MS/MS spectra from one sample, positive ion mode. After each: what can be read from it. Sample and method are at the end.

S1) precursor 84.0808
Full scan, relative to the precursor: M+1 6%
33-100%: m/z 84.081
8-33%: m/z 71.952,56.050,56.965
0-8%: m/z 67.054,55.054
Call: The ion is C5H10N+. A better scan would help confirm this. Eluted at 0.5 min. CE 32.

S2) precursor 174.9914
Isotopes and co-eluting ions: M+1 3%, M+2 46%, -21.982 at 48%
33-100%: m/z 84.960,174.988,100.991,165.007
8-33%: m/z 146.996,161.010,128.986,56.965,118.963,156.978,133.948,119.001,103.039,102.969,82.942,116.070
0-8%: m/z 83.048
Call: Reads as calcium adduct ion (CaC5H6NO2Na+). (p = 0.59). Eluted at 0.5 min. CE 32.

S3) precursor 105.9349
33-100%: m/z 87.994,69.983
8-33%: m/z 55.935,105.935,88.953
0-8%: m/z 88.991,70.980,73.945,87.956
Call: Likely inorganic or metal-containing ion. (p = 0.80) The spectrum may be mixed. Eluted at 0.5 min. CE 32.

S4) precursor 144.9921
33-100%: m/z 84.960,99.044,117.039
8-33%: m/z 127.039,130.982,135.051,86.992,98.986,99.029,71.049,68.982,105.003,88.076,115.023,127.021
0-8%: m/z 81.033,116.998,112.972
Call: No formula scored well. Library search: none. The spectrum may be mixed. Eluted at 0.5 min. CE 32.

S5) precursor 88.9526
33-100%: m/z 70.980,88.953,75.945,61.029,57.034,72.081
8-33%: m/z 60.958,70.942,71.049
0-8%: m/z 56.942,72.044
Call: Likely inorganic or metal-containing ion. (p = 0.80) The spectrum may be mixed. Eluted at 0.5 min. CE 32.

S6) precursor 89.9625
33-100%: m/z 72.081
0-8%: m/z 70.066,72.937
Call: No formula scored well. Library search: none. The spectrum may be mixed. Eluted at 0.5 min. CE 32.

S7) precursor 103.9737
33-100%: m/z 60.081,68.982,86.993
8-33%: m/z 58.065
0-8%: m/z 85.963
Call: No formula scored well. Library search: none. The spectrum may be mixed. Eluted at 0.5 min. CE 32.

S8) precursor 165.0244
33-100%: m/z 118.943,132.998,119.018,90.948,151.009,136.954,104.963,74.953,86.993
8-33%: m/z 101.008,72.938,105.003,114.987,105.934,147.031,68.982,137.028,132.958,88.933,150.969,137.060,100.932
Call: Likely inorganic or metal-containing ion. (p = 0.80) The spectrum may be mixed. Eluted at 0.5 min. CE 32.

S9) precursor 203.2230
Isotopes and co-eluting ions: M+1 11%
33-100%: m/z 129.139 [C7H17N2+ loss of C3H10N2],112.112
8-33%: m/z 203.223 [precursor]
0-8%: m/z 84.081 [C5H10N+ loss of C5H17N3]
Call: Likely formula C10H26N4 ([M+H]+, ion C10H27N4+). Likely class: Organonitrogen compounds. (p = 1.00). Eluted at 0.5 min. CE 32.
Ranked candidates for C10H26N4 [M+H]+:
- Spermine, NCCCNCCCCNCCCN 0.30
- none of these 0.70

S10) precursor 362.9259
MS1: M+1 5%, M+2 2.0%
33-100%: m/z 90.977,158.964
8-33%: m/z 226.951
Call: Likely inorganic or metal-containing ion. (p = 0.80). Eluted at 0.5 min. CE 32.

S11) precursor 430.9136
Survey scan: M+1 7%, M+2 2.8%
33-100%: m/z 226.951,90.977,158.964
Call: Likely inorganic or metal-containing ion. (p = 0.80). Eluted at 0.5 min. CE 32.

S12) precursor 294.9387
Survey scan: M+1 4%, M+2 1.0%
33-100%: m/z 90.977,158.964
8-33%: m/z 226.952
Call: Likely inorganic or metal-containing ion. (p = 0.80). Eluted at 0.5 min. CE 32.

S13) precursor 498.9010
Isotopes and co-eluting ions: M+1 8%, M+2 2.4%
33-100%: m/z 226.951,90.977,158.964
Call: Reads as salt cluster ion (C7H3O10F6Na6+). (p = 0.96). Eluted at 0.5 min. CE 32.

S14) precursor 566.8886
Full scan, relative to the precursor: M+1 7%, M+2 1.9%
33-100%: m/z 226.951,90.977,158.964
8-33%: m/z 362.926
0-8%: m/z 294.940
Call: Likely inorganic or metal-containing ion. (p = 0.80). Eluted at 0.5 min. CE 32.

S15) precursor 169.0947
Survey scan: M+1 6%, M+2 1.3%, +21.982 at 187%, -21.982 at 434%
33-100%: m/z 169.095 [precursor]
0-8%: m/z 152.067 [C6H11NNaO2+ loss of NH3],96.068,139.812,56.446
Call: The ion is C6H14N2NaO2+. A better scan would help confirm this. (p = 0.96). Eluted at 0.5 min. CE 32.

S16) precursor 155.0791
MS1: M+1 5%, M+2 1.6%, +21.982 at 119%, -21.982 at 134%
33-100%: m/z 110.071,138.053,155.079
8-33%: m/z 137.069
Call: The ion is C5H12N2NaO2+. Eluted at 0.5 min. CE 32.

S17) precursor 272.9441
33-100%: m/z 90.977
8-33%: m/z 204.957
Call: Likely inorganic or metal-containing ion. A better scan would help confirm this. (p = 0.78). Eluted at 0.5 min. CE 32.

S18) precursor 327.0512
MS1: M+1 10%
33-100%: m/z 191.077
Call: Likely inorganic or metal-containing ion. A better scan would help confirm this. (p = 0.78). Eluted at 0.5 min. CE 32.

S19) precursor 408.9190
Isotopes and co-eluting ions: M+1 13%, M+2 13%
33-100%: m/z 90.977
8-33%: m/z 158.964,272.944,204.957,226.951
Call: Likely inorganic or metal-containing ion. (p = 0.80). Eluted at 0.5 min. CE 32.

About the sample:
Source: Homo sapiens
Instrument: Thermo Q Exactive HF-X Orbitrap
Preparation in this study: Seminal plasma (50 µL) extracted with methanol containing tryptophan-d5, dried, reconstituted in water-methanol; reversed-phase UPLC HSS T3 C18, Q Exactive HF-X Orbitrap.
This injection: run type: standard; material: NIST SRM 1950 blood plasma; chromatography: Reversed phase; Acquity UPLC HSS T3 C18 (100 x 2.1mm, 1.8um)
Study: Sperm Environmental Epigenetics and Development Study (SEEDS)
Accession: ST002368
